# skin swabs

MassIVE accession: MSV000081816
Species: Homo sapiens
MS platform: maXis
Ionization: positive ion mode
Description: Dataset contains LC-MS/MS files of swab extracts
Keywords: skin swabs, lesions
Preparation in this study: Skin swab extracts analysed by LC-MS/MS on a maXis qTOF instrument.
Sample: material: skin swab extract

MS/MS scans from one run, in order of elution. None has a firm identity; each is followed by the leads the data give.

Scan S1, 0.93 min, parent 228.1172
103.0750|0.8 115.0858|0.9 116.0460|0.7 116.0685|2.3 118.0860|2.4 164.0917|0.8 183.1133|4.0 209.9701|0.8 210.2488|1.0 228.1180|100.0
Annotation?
By mass alone: 115.0858 C5H11N2O+. No formula scored well. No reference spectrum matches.

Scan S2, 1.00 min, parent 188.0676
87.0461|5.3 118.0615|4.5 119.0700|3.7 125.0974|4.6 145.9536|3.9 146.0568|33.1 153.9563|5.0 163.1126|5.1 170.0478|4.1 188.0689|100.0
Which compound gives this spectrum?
Ion formula probably C9H11NNaO2+. This scan alone may not settle the call. Estimated probability 0.69.
Fragment ions: 118.0615 = C6H9NNa+ loss of C3H2O2; 146.0568 = C7H9NNaO+ loss of C2H2O; 188.0689 = C9H11NNaO2+ (precursor)

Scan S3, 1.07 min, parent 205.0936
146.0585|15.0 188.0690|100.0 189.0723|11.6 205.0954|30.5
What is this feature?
Ranked ion formulas (unconfirmed): C9H12F3N2+ (score 0.24, explains 34%); C9H14N2NaO2+ (score 0.15, explains 70%). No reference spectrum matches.

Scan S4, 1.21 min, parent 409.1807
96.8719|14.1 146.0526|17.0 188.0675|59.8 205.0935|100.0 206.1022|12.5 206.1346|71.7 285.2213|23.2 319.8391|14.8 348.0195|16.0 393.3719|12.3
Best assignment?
Ion formula probably C22H25N4O4+.

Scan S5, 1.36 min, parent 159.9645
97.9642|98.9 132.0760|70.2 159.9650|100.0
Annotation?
Reads as inorganic or metal-containing ion. This scan alone may not settle the call. Estimated probability 0.72.

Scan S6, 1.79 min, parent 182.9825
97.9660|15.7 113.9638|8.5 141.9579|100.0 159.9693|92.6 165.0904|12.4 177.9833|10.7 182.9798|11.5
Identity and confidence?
Reads as inorganic or metal-containing ion. Estimated probability 0.80.

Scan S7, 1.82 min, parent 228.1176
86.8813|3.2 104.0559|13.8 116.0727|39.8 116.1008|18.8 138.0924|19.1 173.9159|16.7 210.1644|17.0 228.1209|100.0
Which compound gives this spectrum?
Ion formula C9H19NNaO4+; adduct and structure open. This ion alone may not settle the call.

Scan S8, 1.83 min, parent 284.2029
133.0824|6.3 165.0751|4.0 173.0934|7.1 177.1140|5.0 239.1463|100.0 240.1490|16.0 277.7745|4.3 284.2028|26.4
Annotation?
Likely formula C12H26O6 ([M+NH4]+, ion C12H30NO6+). Likely class: Organooxygen compounds. This scan alone may not settle the call. Estimated probability 0.83.
Fragment ions: 239.1463 = C10H23O6+ loss of C2H7N
Possible structures for C12H26O6 [M+NH4]+ (probability): 3,6,9,12,15-Pentaoxaheptadecan-1-ol, CCOCCOCCOCCOCCOCCO (0.44); none of these (0.56)

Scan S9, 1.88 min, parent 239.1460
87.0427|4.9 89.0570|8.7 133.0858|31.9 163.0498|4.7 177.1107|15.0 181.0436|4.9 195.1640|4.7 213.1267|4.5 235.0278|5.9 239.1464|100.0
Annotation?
Ion formula probably C10H23O6+. This scan alone may not settle the call.

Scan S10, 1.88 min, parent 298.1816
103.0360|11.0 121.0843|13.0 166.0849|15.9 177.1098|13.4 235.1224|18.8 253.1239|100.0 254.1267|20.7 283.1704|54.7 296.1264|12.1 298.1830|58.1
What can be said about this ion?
Neutral losses: C2H7N to 253.1239. By mass alone: 121.0843 C5H13O3+. No formula scored well. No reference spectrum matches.

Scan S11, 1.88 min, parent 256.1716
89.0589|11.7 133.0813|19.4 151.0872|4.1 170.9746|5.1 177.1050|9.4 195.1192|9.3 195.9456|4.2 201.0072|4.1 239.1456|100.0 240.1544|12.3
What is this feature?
Neutral losses: NH3 to 239.1456. No formula scored well. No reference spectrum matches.

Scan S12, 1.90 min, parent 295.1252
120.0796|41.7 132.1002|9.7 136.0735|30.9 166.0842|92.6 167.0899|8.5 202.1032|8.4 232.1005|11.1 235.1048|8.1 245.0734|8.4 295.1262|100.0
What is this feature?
Tentatively Glutamylphenylalanine, NC(CCC(=O)NC(Cc1ccccc1)C(=O)O)C(=O)O or a related isomer (C14H18N2O5, [M+H]+). Likely class: Carboxylic acids and derivatives. This scan alone may not settle the call. Estimated probability 0.60.
Fragment ions: 120.0796 = C8H10N+; 132.1002 = C6H14NO2+; 166.0842 = C9H12NO2+; 235.1048 = C12H15N2O3+ loss of C2H4O2; 295.1262 = C14H19N2O5+ (precursor)
Possible structures for C14H18N2O5 [M+H]+ (probability): Glutamylphenylalanine, NC(CCC(=O)NC(Cc1ccccc1)C(=O)O)C(=O)O (0.46); 4-amino-4-[(1-carboxy-2-phenylethyl)carbamoyl]butanoic acid, NC(CCC(=O)O)C(=O)NC(Cc1ccccc1)C(=O)O (0.10); CC(=O)NC(CO)C(=O)NC(Cc1ccccc1)C(=O)O (0.05); none of these (0.39)

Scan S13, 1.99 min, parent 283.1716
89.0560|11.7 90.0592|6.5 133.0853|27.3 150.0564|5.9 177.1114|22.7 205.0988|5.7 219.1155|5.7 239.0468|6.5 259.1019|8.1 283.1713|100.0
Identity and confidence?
Ion formula C12H27O7+; adduct and structure open. This scan alone may not settle the call.

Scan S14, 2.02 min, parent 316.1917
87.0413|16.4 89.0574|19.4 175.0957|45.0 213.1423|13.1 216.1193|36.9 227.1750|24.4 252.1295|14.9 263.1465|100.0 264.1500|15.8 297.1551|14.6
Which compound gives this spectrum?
Ion formula probably C19H26NO3+. This scan alone may not settle the call. Much of the strong signal is not assigned to this ion.

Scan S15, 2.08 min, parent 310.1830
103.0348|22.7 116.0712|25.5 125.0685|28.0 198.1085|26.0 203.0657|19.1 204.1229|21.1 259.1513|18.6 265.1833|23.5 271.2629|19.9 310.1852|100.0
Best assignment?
Ion formula probably C13H28NO7+. This scan alone may not settle the call.

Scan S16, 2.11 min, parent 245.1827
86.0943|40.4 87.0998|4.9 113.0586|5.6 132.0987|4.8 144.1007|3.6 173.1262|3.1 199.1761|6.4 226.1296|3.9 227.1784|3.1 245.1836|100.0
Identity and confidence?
Ion formula C12H25N2O3+; adduct and structure open. This scan alone may not settle the call.

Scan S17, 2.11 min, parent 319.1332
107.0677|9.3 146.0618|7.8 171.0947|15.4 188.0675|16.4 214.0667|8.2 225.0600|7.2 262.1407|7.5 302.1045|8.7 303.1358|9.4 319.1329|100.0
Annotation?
Ion formula probably C19H20NaO3+. This ion alone may not settle the call.

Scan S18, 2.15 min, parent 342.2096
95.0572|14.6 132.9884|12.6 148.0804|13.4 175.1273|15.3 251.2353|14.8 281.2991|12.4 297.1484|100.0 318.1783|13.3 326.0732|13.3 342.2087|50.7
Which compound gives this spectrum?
Ranked ion formulas (unconfirmed): C18H32NO3S+ (score 0.28, explains 49%). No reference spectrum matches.

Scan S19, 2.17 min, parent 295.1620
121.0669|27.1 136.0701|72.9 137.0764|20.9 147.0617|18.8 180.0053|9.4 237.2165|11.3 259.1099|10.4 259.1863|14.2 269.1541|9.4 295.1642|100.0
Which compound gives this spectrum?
Ion formula probably C15H23N2O4+. This scan alone may not settle the call. Much of the strong signal is not assigned to this ion.

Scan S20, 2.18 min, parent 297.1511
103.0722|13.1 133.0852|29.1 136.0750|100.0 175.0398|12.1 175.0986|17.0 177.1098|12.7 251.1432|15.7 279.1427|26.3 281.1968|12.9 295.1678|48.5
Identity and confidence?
Neutral losses: H2O to 279.1427, CH2O2 to 251.1432. No formula scored well. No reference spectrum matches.

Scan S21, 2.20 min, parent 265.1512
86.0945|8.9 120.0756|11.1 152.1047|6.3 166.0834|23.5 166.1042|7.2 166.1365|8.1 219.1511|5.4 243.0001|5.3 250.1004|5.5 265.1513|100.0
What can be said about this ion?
Ion formula probably C14H21N2O3+. This scan alone may not settle the call.

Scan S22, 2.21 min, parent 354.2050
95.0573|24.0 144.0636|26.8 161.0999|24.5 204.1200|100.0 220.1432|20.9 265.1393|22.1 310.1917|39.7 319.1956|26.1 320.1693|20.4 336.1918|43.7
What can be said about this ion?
Neutral losses: H2O to 336.1918. Ranked ion formulas (unconfirmed): C14H32N3O5S+ (score 0.19, explains 82%). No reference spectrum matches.

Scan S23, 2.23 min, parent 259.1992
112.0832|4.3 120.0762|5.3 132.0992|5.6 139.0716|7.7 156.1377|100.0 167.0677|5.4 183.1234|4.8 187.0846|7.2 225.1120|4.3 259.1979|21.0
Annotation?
Likely formula C13H26N2O3 ([M+H]+, ion C13H27N2O3+). This scan alone may not settle the call. Estimated probability 0.72.
Fragment ions: 156.1377 = C9H18NO+

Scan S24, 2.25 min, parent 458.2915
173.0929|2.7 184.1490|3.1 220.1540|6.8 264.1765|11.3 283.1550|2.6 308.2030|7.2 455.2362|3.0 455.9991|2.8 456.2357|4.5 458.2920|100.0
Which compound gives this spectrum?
Ion formula probably C20H44NO10+. This scan alone may not settle the call.

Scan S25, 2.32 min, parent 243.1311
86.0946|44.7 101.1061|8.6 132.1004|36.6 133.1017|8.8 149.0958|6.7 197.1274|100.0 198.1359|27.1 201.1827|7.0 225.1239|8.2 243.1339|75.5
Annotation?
Tentatively Pyroglutamylleucine, CC(C)CC(NC(=O)C1CCC(=O)N1)C(=O)O or a related isomer (C11H18N2O4, [M+H]+). Likely class: Carboxylic acids and derivatives. Estimated probability 0.51.
Fragment ions: 86.0946 = C5H12N+; 101.1061 = C5H13N2+; 132.1004 = C6H14NO2+; 149.0958 = C10H13O+ loss of CH6N2O3; 197.1274 = C10H17N2O2+ loss of CH2O2; 225.1239 = C11H17N2O3+ loss of H2O; 243.1339 = C11H19N2O4+ (precursor)
Possible structures for C11H18N2O4 [M+H]+ (probability): Pyroglutamylleucine, CC(C)CC(NC(=O)C1CCC(=O)N1)C(=O)O (0.43); PyroglutamylIsoleucine, CCC(C)C(NC(=O)C1CCC(=O)N1)C(=O)O (0.09); none of these (0.48)

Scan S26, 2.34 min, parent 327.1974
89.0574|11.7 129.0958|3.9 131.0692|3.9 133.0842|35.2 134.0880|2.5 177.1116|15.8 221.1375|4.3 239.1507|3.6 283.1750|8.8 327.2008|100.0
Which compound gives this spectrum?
Likely heptaethylene glycol, OCCOCCOCCOCCOCCOCCOCCO (C14H30O8, [M+H]+). Likely class: Organooxygen compounds. Estimated probability 0.89.
Fragment ions: 131.0692 = C6H11O3+; 133.0842 = C6H13O3+ from *CCOCCOCCO; 177.1116 = C8H17O4+ from *CCOCCOCCOCCO; 221.1375 = C10H21O5+ from *CCOCCOCCOCCOCCO; 239.1507 = C10H23O6+ from *OCCOCCOCCOCCOCCO; 283.1750 = C12H27O7+ loss of C2H4O; 327.2008 = C14H31O8+ (precursor)
Possible structures for C14H30O8 [M+H]+ (probability): heptaethylene glycol, OCCOCCOCCOCCOCCOCCOCCO (0.89); none of these (0.11)

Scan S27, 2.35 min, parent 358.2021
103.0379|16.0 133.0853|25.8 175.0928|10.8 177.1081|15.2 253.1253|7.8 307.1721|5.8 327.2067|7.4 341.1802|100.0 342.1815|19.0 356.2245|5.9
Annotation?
Ion formula probably C21H28NO4+. This scan alone may not settle the call.

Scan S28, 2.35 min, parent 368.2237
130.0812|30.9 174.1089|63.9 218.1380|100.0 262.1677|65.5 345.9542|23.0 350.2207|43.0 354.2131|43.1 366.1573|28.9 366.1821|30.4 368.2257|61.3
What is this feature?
Ion formula probably C16H34NO8+. This ion alone may not settle the call.

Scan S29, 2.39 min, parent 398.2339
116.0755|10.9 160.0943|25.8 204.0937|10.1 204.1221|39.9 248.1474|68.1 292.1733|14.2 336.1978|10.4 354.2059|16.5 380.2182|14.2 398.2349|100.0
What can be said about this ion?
Likely formula C17H35NO9 ([M+H]+, ion C17H36NO9+). This scan alone may not settle the call. Estimated probability 0.81.
Fragment ions: 204.1221 = C9H18NO4+; 248.1474 = C11H22NO5+; 292.1733 = C13H26NO6+; 336.1978 = C15H30NO7+ loss of C2H6O2; 398.2349 = C17H36NO9+ (precursor)

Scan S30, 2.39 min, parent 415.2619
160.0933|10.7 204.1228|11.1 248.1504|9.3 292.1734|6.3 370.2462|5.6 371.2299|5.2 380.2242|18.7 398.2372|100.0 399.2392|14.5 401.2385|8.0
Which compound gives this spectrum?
Ion formula probably C17H39N2O9+. This ion alone may not settle the call. Estimated probability 0.78.
Fragment ions: 204.1228 = C9H18NO4+; 370.2462 = C16H36NO8+ loss of CH3NO; 371.2299 = C16H35O9+ loss of CH4N2; 380.2242 = C17H34NO8+ loss of H2O + NH3; 398.2372 = C17H36NO9+ loss of NH3

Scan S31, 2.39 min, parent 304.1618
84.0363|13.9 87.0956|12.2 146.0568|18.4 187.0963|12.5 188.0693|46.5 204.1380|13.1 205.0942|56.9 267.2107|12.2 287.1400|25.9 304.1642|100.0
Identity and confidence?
Ion formula probably C16H22N3O3+. This scan alone may not settle the call.

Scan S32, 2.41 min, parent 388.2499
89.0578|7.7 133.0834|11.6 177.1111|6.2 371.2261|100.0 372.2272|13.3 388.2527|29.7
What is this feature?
Likely Octaethylene glycol, OCCOCCOCCOCCOCCOCCOCCOCCO (C16H34O9, [M+NH4]+). This scan alone may not settle the call. Estimated probability 0.74.
Fragment ions: 89.0578 = C4H9O2+ from *CCOCCO; 177.1111 = C8H17O4+ from *CCOCCOCCOCCO; 371.2261 = C16H35O9+ loss of NH3; 388.2527 = C16H38NO9+ (precursor)
Possible structures for C16H34O9 [M+NH4]+ (probability): Octaethylene glycol, OCCOCCOCCOCCOCCOCCOCCOCCO (0.74); none of these (0.26)

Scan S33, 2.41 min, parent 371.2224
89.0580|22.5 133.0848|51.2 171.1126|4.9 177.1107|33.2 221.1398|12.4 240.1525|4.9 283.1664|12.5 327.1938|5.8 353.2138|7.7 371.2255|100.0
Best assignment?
Ion formula C16H35O9+; adduct and structure open. This scan alone may not settle the call. Estimated probability 0.93.
Fragment ions: 89.0580 = C4H9O2+; 133.0848 = C6H13O3+; 177.1107 = C8H17O4+; 221.1398 = C10H21O5+; 353.2138 = C16H33O8+ loss of H2O; 371.2255 = C16H35O9+ (precursor)

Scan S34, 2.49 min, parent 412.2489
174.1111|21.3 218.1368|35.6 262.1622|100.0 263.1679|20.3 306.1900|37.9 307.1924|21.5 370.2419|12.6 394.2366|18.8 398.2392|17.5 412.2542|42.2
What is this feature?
Ion formula probably C18H38NO9+. This ion alone may not settle the call. Estimated probability 0.71.
Fragment ions: 174.1111 = C8H16NO3+; 218.1368 = C10H20NO4+; 262.1622 = C12H24NO5+; 306.1900 = C14H28NO6+; 370.2419 = C16H36NO8+ loss of C2H2O; 398.2392 = C17H36NO9+ loss of CH2; 412.2542 = C18H38NO9+ (precursor)
